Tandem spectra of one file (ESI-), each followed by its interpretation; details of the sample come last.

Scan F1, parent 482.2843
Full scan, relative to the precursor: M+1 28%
[78.9587,7%] O3P-
[318.9665,1%]
[377.2532,2%]
[395.2563,100%] C19H40O6P- (loss of C3H5NO2)
[419.2043,1%]
[438.2854,1%]
Tentatively the lipid LPS O-16:0 (C22H46NO8P, [M-H]-). This scan alone may not settle the call. Retention 3.9 min. CE 30.

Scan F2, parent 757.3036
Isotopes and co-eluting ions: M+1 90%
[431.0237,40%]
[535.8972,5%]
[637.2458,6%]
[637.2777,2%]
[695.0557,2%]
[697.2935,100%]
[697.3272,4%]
Candidate ion formulas, none certain: C43H51O8P2- 0.19. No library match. Retention 3.9 min. CE 30.

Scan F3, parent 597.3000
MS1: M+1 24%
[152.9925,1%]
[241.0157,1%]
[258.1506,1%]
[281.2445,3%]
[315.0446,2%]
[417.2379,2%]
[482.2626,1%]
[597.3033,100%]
Best ion formula, uncertain: C27H50O12P-. This scan alone may not settle the call. Retention 3.9 min. CE 30.

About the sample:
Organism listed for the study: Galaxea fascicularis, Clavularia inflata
Mass spectrometer: ABI Sciex 6600 TripleTOF
Study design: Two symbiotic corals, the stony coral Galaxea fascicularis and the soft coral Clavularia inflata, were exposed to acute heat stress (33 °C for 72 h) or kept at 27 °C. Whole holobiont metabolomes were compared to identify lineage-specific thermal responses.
Time: 72 h
Method: HILIC, negative mode
Treatment: heat stress (33 °C)
Material: whole coral holobiont
This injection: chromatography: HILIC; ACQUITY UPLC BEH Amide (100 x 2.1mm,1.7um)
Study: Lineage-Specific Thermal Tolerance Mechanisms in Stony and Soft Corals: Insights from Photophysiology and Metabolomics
